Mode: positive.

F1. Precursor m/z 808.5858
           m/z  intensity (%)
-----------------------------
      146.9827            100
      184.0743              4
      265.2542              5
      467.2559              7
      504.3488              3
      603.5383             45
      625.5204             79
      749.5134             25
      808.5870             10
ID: Ion formula C44H84NNaO8P+; adduct and structure open. Likely class: Glycerophospholipids. Observed at 20.9 min.
Assigned peaks: 808.5870 C44H84NNaO8P+ precursor; 749.5134 C41H75NaO8P+ loss of C3H9N; 603.5383 C39H71O4+; 467.2559 C23H41NaO6P+; 265.2542 C18H33O+; 146.9827 C2H5NaO4P+

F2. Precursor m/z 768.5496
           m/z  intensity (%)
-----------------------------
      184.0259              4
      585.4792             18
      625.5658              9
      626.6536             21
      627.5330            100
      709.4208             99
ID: Tentative composition C43H77NO8P+. The selected precursor is its M+2 isotope peak. Observed at 19.6 min.

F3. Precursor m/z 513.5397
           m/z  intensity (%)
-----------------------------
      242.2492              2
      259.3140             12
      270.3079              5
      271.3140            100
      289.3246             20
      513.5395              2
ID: Reads as inorganic or metal-containing ion. This scan alone may not settle the call. Observed at 20.0 min.

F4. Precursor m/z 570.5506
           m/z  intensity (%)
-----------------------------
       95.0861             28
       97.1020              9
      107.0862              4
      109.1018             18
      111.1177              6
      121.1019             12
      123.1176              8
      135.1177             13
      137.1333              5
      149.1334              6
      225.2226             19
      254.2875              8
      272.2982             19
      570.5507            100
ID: Small ions: 149.1334 C11H17+, 137.1333 C10H17+, 135.1177 C10H15+, 123.1176 C9H15+, 121.1019 C9H13+, 111.1177 C8H15+, 109.1018 C8H13+, 107.0862 C8H11+, 97.1020 C7H13+, 95.0861 C7H11+. Observed at 20.2 min.

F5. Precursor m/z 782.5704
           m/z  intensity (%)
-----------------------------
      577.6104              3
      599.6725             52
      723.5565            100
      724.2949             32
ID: A weak lead: PC 34:1, C42H82NO8P, [M+Na]+. Observed at 20.5 min.

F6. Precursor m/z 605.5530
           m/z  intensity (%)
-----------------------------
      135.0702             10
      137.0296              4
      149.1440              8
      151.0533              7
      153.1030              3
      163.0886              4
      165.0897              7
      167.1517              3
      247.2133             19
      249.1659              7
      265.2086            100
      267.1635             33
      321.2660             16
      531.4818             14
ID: Tentative composition C39H73O4+. This scan alone may not settle the call. Much of the strong signal is not assigned to this ion. Observed at 19.0 min.

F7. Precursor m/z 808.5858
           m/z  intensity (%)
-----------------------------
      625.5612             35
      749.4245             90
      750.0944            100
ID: Ion formula C44H84NNaO8P+; adduct and structure open. This scan alone may not settle the call. Much of the strong signal is not assigned to this ion. Observed at 20.9 min.

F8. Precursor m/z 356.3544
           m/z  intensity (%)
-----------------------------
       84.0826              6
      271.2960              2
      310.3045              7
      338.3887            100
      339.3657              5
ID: Tentative composition C22H46NO2+. Much of the strong signal is not assigned to this ion. Observed at 20.2 min.

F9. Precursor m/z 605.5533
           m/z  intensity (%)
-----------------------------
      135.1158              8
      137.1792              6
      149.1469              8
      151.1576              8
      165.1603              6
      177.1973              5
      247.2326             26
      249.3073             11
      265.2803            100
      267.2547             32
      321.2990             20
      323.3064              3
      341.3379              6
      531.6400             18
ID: Tentative composition C39H73O4+. Much of the strong signal is not assigned to this ion. Observed at 19.1 min.

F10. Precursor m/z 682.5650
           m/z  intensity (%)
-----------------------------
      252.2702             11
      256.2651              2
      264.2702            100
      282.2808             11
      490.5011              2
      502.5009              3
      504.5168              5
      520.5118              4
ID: Probably HexCer 34:1;O2, C40H77NO8, as [M+H-H2O]+. Observed at 19.2 min.
Assigned peaks: 520.5118 C34H66NO2+ loss of C6H10O5; 504.5168 C34H66NO+ loss of C6H10O6; 282.2808 C18H36NO+; 264.2702 C18H34N+; 252.2702 C17H34N+

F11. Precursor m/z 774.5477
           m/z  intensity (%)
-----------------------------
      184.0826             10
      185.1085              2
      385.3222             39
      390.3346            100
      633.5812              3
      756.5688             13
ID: Tentative composition C45H77NO7P+. This scan alone may not settle the call. Observed at 20.1 min.

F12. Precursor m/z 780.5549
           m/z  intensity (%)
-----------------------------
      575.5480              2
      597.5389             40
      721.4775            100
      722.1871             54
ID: Tentative composition C42H80NNaO8P+. Observed at 19.2 min.

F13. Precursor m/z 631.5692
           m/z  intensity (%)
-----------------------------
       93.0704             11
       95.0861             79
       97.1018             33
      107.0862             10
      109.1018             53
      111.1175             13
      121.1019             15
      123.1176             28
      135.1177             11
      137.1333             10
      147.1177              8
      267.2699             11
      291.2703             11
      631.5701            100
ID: C41H75O4+; most likely C41H76O5 as [M+H-H2O]+. No structure assigned. Likely class: Glycerolipids. Observed at 19.4 min.
Assigned peaks: 631.5701 C41H75O4+ precursor; 291.2703 C20H35O+; 267.2699 C18H35O+; 147.1177 C11H15+; 137.1333 C10H17+; 135.1177 C10H15+; 123.1176 C9H15+; 121.1019 C9H13+; 111.1175 C8H15+; 109.1018 C8H13+; 107.0862 C8H11+; 97.1018 C7H13+; 95.0861 C7H11+; 93.0704 C7H9+

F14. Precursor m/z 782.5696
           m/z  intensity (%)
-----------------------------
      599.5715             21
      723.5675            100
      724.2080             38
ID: Tentative composition C42H82NNaO8P+. Observed at 20.7 min.

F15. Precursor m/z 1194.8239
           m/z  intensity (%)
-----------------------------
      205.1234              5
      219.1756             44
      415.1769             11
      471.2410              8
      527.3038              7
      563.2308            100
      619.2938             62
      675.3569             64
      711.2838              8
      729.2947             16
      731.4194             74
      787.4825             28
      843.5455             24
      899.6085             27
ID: Tentative composition C73H112NO12+. Observed at 19.1 min.
Assigned peaks: 899.6085 C56H83O9+; 843.5455 C52H75O9+; 787.4825 C48H67O9+; 731.4194 C44H59O9+; 729.2947 C41H45O12+; 675.3569 C40H51O9+; 471.2410 C27H35O7+; 415.1769 C23H27O7+; 219.1756 C15H23O+; 205.1234 C13H17O2+

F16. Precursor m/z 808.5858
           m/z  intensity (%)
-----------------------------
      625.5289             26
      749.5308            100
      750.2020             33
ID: Tentative composition C44H84NNaO8P+. This scan alone may not settle the call. Observed at 20.7 min.

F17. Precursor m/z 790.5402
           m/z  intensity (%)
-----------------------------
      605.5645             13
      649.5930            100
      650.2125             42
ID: Tentative composition C43H78NNaO8P+. Much of the strong signal is not assigned to this ion. Observed at 19.0 min.

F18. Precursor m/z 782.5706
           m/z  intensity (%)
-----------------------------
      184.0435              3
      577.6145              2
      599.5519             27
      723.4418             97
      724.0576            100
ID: Ion formula C42H82NNaO8P+; adduct and structure open. This scan alone may not settle the call. Much of the strong signal is not assigned to this ion. Observed at 20.8 min.

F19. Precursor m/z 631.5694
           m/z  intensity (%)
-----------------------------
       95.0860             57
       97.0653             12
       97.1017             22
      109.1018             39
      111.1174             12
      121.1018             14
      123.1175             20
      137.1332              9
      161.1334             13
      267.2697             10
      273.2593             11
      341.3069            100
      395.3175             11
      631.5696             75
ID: C41H75O4+; most likely C41H76O5 as [M+H-H2O]+. No structure assigned. Observed at 19.6 min.
Assigned peaks: 631.5696 C41H75O4+ precursor; 395.3175 C24H43O4+; 341.3069 C21H41O3+; 273.2593 C20H33+; 267.2697 C18H35O+; 161.1334 C12H17+; 137.1332 C10H17+; 123.1175 C9H15+; 121.1018 C9H13+; 111.1174 C8H15+; 109.1018 C8H13+; 97.1017 C7H13+; 97.0653 C6H9O+; 95.0860 C7H11+

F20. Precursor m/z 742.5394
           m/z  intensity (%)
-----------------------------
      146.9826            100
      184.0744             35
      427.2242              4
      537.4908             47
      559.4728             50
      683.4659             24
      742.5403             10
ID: Probably PC 31:0, C39H78NO8P, as [M+Na]+. Observed at 19.5 min.
Assigned peaks: 742.5403 C39H78NNaO8P+ precursor; 683.4659 C36H69NaO8P+ loss of C3H9N; 559.4728 C34H64NaO4+ loss of C5H14NO4P; 537.4908 C34H65O4+; 146.9826 C2H5NaO4P+

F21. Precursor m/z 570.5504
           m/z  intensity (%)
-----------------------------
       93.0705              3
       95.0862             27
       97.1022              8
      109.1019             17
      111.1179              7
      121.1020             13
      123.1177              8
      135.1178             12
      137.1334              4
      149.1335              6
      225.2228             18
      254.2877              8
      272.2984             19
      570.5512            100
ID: Small ions: 149.1335 C11H17+, 137.1334 C10H17+, 135.1178 C10H15+, 123.1177 C9H15+, 121.1020 C9H13+, 111.1179 C8H15+, 109.1019 C8H13+, 97.1022 C7H13+, 95.0862 C7H11+, 93.0705 C7H9+. Observed at 20.0 min.

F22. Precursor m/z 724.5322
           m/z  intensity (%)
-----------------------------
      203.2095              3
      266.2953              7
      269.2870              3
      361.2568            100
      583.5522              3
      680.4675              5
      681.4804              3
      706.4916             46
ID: Ion formula C41H75NO7P+; adduct and structure open. This scan alone may not settle the call. Observed at 20.3 min.

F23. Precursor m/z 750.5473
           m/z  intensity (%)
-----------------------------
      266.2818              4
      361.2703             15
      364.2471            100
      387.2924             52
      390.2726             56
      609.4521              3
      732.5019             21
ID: Tentative composition C43H77NO7P+. Observed at 20.5 min.

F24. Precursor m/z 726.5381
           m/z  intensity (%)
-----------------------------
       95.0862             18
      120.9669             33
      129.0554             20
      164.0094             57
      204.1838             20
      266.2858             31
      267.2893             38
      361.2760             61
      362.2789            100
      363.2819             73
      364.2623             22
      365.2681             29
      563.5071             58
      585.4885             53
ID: Tentative composition C41H75NO7P+. The selected precursor is its M+2 isotope peak. Observed at 20.4 min.

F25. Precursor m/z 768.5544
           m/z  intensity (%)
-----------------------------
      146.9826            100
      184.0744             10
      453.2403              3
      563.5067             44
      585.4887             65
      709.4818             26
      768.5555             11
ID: C41H80NNaO8P+; most likely C41H80NO8P as [M+Na]+. No structure assigned. Observed at 19.7 min.
Assigned peaks: 768.5555 C41H80NNaO8P+ precursor; 709.4818 C38H71NaO8P+ loss of C3H9N; 585.4887 C36H66NaO4+ loss of C5H14NO4P; 563.5067 C36H67O4+; 146.9826 C2H5NaO4P+

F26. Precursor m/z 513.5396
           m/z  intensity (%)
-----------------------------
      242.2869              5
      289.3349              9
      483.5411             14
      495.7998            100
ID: Reads as inorganic or metal-containing ion. Observed at 19.9 min.

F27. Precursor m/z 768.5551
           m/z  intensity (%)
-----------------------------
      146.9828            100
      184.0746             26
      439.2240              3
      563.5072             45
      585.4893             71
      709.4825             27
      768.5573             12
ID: C41H80NNaO8P+; most likely C41H80NO8P as [M+Na]+. No structure assigned. Observed at 19.3 min.
Assigned peaks: 768.5573 C41H80NNaO8P+ precursor; 709.4825 C38H71NaO8P+ loss of C3H9N; 563.5072 C36H67O4+; 146.9828 C2H5NaO4P+

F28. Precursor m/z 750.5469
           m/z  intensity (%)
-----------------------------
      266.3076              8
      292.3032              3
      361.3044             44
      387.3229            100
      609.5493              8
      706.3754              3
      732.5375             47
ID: Ion formula C43H77NO7P+; adduct and structure open. This scan alone may not settle the call. Observed at 20.4 min.

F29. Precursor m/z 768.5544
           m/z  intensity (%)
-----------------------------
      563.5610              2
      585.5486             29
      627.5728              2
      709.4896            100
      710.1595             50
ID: Tentative composition C41H80NNaO8P+. This scan alone may not settle the call. Much of the strong signal is not assigned to this ion. Observed at 19.7 min.

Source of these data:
Source: Homo sapiens
Mass spectrometer: LTQ Orbitrap Velos
Run details: material: cells; time: 48 h; treatment: viral protein NSP9 plasmid; strain: HEK293T
Project: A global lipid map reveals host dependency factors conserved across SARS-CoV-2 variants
